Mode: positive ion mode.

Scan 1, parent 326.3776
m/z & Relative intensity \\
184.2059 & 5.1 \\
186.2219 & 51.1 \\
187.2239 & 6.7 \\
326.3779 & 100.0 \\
Likely Didecyl-dimethylammonium, CCCCCCCCCC[N+](C)(C)CCCCCCCCCC or a close isomer (C22H48N, [M]+). Likely class: Organonitrogen compounds. This scan alone may not settle the call. Retention 4.5 min.
Ranked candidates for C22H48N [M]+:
Didecyl-dimethylammonium, CCCCCCCCCC[N+](C)(C)CCCCCCCCCC, p=0.40
something else, p=0.60
Peak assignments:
326.3779 C22H48N+ (precursor)
186.2219 C12H28N+
184.2059 C12H26N+

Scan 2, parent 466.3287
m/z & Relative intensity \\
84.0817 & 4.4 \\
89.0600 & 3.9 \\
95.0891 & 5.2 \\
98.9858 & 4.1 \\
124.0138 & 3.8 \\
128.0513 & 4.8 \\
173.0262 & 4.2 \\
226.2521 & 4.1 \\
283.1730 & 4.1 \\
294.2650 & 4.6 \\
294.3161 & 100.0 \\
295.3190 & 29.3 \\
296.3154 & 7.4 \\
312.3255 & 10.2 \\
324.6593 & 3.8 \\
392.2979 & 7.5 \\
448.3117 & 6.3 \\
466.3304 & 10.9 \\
Probably LPE O-18:1, C23H48NO6P, as [M+H]+. This scan alone may not settle the call. Retention 4.5 min.
Peak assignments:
466.3304 C23H49NO6P+ (precursor)
312.3255 C20H42NO+
294.3161 C20H40N+
226.2521 C15H32N+
84.0817 C5H10N+

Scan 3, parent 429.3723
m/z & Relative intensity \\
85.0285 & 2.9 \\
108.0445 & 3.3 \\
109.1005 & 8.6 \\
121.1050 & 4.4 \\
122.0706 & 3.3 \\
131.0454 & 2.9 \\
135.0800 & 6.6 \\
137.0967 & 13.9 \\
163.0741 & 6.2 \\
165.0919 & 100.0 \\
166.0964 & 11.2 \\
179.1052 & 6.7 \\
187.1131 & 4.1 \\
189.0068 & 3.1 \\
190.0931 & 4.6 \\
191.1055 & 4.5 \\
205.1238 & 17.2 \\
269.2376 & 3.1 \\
Ion formula C29H49O2+; adduct and structure open. This scan alone may not settle the call. Retention 4.5 min.
Peak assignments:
191.1055 C12H15O2+
165.0919 C10H13O2+
137.0967 C9H13O+
135.0800 C9H11O+
109.1005 C8H13+

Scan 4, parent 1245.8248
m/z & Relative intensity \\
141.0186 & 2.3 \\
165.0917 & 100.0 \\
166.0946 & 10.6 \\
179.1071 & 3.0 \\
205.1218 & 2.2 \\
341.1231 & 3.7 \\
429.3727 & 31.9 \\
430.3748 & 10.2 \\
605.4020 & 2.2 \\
Best ion formula, uncertain: C70H117O18+. Likely class: Prenol lipids. Retention 4.6 min.
Peak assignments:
429.3727 C29H49O2+
165.0917 C10H13O2+

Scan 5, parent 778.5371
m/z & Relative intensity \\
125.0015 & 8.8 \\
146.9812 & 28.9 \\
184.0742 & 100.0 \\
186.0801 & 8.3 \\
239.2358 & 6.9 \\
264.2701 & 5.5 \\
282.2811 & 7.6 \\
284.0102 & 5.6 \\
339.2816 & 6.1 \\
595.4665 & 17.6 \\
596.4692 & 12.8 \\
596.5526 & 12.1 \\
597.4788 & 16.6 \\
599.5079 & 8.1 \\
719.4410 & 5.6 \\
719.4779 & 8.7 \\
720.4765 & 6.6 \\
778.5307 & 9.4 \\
Ion C44H77NO8P+, likely [M+H]+ of C44H76NO8P; structure open. Likely class: Glycerophospholipids. Retention 5.2 min.
Peak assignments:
778.5307 C44H77NO8P+ (precursor)
596.4692 C38H62NO4+
239.2358 C16H31O+
184.0742 C5H15NO4P+

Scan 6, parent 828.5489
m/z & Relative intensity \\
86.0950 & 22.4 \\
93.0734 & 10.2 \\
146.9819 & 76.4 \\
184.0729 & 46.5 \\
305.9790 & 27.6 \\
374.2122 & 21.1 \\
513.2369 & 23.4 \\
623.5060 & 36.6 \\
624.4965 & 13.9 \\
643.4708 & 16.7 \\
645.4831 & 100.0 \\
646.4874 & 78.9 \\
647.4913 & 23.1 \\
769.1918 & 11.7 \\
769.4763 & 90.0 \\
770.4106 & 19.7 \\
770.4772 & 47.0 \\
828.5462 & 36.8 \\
Ion formula C46H80NNaO8P+; adduct and structure open. Likely class: Glycerophospholipids. Retention 5.4 min.
Peak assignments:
828.5462 C46H80NNaO8P+ (precursor)
769.4763 C43H71NaO8P+ loss of C3H9N
513.2369 C27H39NaO6P+
374.2122 C25H28NO2+
146.9819 C2H5NaO4P+

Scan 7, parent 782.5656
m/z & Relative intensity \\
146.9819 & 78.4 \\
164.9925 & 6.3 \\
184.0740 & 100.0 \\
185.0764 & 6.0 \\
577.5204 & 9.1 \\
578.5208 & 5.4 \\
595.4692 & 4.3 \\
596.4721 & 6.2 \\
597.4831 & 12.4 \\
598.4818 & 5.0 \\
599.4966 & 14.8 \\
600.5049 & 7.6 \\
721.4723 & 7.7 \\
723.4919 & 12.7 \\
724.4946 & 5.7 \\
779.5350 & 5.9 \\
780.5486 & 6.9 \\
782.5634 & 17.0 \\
Best ion formula, uncertain: C42H82NNaO8P+. Retention 5.6 min.
Peak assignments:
782.5634 C42H82NNaO8P+ (precursor)
723.4919 C39H73NaO8P+ loss of C3H9N
577.5204 C37H69O4+
164.9925 C2H7NaO5P+
146.9819 C2H5NaO4P+

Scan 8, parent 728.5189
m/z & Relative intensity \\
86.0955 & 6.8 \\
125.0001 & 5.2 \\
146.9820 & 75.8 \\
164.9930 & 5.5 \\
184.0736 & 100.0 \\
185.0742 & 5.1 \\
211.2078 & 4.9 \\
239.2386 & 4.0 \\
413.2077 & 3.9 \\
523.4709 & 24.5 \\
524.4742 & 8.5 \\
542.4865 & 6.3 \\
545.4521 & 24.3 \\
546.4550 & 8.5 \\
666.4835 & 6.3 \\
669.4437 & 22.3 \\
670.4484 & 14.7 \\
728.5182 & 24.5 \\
Best ion formula, uncertain: C38H76NNaO8P+. Likely class: Glycerophospholipids. Retention 6.2 min.
Peak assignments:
728.5182 C38H76NNaO8P+ (precursor)
669.4437 C35H67NaO8P+ loss of C3H9N
545.4521 C33H62NaO4+
164.9930 C2H7NaO5P+
146.9820 C2H5NaO4P+
86.0955 C5H12N+

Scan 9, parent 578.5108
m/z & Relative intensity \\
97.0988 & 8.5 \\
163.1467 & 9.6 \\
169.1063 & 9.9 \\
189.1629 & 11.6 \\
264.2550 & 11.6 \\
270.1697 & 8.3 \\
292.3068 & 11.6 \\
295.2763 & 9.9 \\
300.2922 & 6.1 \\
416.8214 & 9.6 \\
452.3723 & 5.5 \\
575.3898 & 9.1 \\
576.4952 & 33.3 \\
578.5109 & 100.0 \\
Best ion formula, uncertain: C34H69NNaO4+. Another ion of the same compound would help confirm this. Retention 6.5 min.

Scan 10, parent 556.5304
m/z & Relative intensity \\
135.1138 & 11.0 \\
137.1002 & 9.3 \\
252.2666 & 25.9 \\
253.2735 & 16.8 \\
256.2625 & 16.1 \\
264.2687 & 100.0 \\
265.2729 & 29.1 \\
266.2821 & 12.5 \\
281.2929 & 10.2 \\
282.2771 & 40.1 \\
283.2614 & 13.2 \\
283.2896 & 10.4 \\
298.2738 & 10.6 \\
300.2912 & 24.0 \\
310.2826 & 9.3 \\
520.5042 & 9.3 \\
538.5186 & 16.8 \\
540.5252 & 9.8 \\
Tentatively the lipid Cer 34:0;O3 (C34H69NO4, [M+H]+). Retention 6.6 min.

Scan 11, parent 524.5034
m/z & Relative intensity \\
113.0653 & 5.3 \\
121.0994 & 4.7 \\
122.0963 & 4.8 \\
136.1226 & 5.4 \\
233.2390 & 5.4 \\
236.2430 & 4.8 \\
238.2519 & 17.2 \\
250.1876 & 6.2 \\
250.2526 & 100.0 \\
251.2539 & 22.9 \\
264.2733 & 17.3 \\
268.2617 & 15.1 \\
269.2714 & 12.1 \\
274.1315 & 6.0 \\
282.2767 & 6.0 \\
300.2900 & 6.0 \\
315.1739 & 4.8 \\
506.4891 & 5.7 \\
Tentatively the lipid Cer 33:1;O2 (C33H65NO3, [M+H]+). This scan alone may not settle the call. Retention 6.8 min.
Peak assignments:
300.2900 C18H38NO2+
250.2526 C17H32N+
238.2519 C16H32N+
122.0963 C8H12N+

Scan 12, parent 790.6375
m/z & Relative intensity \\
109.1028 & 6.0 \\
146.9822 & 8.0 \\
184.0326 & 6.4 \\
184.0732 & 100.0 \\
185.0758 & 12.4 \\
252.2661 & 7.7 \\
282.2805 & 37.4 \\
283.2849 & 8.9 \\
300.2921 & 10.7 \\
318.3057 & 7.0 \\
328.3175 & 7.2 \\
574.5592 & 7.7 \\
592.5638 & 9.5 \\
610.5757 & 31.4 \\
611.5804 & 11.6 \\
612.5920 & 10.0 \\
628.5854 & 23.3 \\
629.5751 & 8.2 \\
Losses from the precursor: C6H10O5 to 628.5854, C6H12O6 to 610.5757. Retention 6.8 min.

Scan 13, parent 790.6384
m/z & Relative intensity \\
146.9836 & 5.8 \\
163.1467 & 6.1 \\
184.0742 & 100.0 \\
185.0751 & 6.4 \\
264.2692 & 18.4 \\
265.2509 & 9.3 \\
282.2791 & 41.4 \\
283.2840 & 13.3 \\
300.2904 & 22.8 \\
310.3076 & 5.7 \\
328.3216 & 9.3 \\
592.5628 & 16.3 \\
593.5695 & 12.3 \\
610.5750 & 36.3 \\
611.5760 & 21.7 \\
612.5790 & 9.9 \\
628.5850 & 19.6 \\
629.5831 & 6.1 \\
Losses from the precursor: C6H10O5 to 628.5850, C6H12O6 to 610.5750. Retention 6.9 min.

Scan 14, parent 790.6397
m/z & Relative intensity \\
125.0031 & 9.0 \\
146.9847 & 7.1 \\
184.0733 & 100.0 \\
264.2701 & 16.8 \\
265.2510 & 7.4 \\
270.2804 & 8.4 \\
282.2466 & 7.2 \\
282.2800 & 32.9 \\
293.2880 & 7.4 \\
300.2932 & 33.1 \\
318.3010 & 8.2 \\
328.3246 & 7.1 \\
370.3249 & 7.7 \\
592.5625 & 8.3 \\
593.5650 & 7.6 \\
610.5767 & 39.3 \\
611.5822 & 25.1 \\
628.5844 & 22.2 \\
Losses from the precursor: C6H10O5 to 628.5844, C6H12O6 to 610.5767. Retention 7.0 min.

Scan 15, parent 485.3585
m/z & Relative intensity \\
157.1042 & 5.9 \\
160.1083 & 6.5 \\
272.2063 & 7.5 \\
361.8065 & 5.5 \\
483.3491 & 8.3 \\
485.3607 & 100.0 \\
Best ion formula, uncertain: C29H50NaO4+. Another ion of the same compound would help confirm this. Retention 7.0 min.

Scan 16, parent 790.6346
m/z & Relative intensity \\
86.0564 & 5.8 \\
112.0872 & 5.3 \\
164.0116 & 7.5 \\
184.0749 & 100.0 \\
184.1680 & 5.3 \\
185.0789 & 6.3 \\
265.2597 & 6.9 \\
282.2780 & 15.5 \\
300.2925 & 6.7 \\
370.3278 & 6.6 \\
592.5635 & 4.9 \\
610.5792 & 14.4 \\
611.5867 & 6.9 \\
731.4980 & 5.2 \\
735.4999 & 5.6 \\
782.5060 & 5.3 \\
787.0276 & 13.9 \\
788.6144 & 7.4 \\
Best ion formula, uncertain: C44H89NO8P+. Retention 7.0 min.
Peak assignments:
610.5792 C38H76NO4+
592.5635 C38H74NO3+
282.2780 C18H36NO+
184.0749 C12H10NO+
164.0116 C4H7NO4P+

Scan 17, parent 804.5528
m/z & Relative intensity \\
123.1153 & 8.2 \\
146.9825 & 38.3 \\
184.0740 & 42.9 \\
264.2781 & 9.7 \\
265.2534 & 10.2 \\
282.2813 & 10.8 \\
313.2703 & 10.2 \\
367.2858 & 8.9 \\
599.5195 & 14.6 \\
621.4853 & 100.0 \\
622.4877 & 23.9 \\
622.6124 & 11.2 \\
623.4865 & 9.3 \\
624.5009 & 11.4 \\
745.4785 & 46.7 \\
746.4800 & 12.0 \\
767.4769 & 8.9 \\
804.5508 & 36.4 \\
Ion C44H80NNaO8P+, likely [M+Na]+ of C44H80NO8P; structure open. Likely class: Glycerophospholipids. Retention 7.1 min.
Peak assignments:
804.5508 C44H80NNaO8P+ (precursor)
745.4785 C41H71NaO8P+ loss of C3H9N
599.5195 C43H67O+
367.2858 C22H39O4+
265.2534 C18H33O+
146.9825 C2H5NaO4P+

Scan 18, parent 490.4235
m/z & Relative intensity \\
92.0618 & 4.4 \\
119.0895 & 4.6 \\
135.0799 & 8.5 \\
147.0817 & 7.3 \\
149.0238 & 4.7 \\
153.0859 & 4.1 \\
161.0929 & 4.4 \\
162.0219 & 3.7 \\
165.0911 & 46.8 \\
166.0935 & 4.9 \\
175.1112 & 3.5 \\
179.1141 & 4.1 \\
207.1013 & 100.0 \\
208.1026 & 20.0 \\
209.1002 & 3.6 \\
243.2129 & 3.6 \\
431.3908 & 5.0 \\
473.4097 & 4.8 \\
Ion C31H56NO3+, likely [M+NH4]+ of C31H52O3; structure open. This scan alone may not settle the call. Retention 7.3 min.
Ranked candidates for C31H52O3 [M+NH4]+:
alpha-TOCHOPHERYL ACETATE, CC(=O)Oc1c(C)c(C)c2c(c1C)CCC(C)(CCCC(C)CCCC(C)CCCC(C)C)O2, p=0.42
something else, p=0.58
Peak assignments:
207.1013 C12H15O3+
165.0911 C10H13O2+
149.0238 C8H5O3+
135.0799 C9H11O+

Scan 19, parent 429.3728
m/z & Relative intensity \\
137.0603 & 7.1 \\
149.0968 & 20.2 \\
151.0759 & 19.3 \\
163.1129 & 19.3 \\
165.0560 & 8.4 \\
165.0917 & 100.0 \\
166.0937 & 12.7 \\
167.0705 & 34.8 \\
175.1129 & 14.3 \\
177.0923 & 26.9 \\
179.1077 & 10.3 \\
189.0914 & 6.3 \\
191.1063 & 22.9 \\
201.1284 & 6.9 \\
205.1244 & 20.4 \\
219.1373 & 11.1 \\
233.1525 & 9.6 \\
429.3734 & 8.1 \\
Best ion formula, uncertain: C29H49O2+. Retention 7.6 min.
Ranked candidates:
Cc1c(C)c2c(c(C)c1O)C=CC(C)(CCCC(C)CCCC(C)CCCC(C)C)O2 as [M+H]+, p=0.30
Tocopherylquinone, CC1=C(C)C(=O)C(CCC(C)(O)CCCC(C)CCCC(C)CCCC(C)C)=C(C)C1=O as [M+H-H2O]+, p=0.07
something else, p=0.63
Peak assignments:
429.3734 C29H49O2+ (precursor)
233.1525 C15H21O2+
219.1373 C14H19O2+
201.1284 C14H17O+
191.1063 C12H15O2+
189.0914 C12H13O2+
165.0917 C10H13O2+
151.0759 C9H11O2+
149.0968 C10H13O+
137.0603 C8H9O2+

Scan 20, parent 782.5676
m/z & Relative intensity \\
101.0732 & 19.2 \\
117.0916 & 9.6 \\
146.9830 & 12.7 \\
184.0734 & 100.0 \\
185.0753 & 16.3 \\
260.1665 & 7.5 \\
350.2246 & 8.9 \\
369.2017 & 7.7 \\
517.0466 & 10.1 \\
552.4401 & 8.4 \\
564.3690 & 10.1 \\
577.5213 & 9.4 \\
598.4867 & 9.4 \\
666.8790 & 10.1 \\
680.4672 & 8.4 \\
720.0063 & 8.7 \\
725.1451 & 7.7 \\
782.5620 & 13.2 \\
Ion C44H81NO8P+, likely [M+H]+ of C44H80NO8P; structure open. Retention 7.8 min.
Peak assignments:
782.5620 C44H81NO8P+ (precursor)
680.4672 C38H67NO7P+
552.4401 C29H63NO6P+
369.2017 C16H34O7P+
184.0734 C5H15NO4P+
117.0916 C6H13O2+

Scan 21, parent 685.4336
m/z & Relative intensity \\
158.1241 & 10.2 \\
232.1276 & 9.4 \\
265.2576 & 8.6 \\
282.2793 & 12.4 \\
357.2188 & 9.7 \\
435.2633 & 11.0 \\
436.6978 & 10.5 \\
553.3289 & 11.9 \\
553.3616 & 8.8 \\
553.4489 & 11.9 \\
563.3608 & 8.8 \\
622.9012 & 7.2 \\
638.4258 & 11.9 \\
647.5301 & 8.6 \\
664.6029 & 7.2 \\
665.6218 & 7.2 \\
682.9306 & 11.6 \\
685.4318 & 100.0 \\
Best ion formula, uncertain: C42H63NaO4P+. Another ion of the same compound would help confirm this. Retention 7.9 min.

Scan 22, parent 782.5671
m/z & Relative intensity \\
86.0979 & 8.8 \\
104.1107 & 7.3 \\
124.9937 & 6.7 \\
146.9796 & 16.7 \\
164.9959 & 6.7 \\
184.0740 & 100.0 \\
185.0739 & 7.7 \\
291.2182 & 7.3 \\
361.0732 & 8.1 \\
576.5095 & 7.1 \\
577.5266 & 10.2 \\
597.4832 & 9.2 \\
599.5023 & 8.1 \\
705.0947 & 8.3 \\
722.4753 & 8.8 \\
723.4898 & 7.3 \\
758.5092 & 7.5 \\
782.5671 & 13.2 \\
Probably PC 36:4, C44H80NO8P, as [M+H]+. Retention 7.9 min.
Peak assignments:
782.5671 C44H81NO8P+ (precursor)
599.5023 C39H67O4+
597.4832 C32H70O7P+
576.5095 C33H71NO4P+
184.0740 C5H15NO4P+

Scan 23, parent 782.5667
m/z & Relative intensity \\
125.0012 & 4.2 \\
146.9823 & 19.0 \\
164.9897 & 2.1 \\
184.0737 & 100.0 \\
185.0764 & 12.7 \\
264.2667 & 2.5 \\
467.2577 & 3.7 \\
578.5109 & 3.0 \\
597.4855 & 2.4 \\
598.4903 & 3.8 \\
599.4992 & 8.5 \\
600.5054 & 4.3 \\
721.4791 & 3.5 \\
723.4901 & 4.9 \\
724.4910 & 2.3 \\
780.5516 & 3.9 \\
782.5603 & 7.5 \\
Best ion formula, uncertain: C44H81NO8P+. Likely class: Glycerophospholipids. Retention 8.0 min.
Peak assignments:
782.5603 C44H81NO8P+ (precursor)
184.0737 C5H15NO4P+

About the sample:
Source: Mus musculus
MS platform: impact
Sample: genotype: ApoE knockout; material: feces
Project: ApoE-Knockout Mice Hypoxia Antibiotics
